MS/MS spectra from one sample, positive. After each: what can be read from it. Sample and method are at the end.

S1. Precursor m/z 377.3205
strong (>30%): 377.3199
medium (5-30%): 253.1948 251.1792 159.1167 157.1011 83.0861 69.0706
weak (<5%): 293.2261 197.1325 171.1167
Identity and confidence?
C28H41+; most likely C28H44O2 as [M+H-2H2O]+. No structure assigned. Class: Steroids and steroid derivatives. Eluted at 3789 s.
Candidates for C28H44O2 [M+H-2H2O]+, with the chance of each: 5,6-Epoxyergosterol, CC(C)C(C)C=CC(C)C1CCC2C3=CC4OC45CC(O)CCC5(C)C3CCC21C: 0.10; CC(C)C(C)C=CC(C)C1CCC2C3=CCC4(O)CC(O)CCC4(C)C3=CCC21C (in silico): 0.04; CC(C)C(C)C=CC(C)C1CCC2C3=CC(O)C4=CC(O)CCC4(C)C3CCC21C (in silico): 0.04; other: 0.82

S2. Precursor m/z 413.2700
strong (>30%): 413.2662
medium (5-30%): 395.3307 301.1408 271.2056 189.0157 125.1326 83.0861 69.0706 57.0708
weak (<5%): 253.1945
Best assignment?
By mass alone: 125.1326 C9H17+, 83.0861 C6H11+, 69.0706 C5H9+, 57.0708 C4H9+. Formula: undetermined. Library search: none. Eluted at 3796 s.

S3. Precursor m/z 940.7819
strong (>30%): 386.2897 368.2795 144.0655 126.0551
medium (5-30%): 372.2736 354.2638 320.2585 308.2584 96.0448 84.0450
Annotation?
By mass alone: 144.0655 C6H10NO3+, 96.0448 C5H6NO+, 84.0450 C4H6NO+. Formula: undetermined. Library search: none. Eluted at 3800 s.

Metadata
Organism or sample type: Aspergillus nidulans
Mass spectrometer: Q Exactive
Preparation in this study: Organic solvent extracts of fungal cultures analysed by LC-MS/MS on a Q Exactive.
Extract: organic solvent extract
Strain: FGSC A4
Genotype: wild type
Project: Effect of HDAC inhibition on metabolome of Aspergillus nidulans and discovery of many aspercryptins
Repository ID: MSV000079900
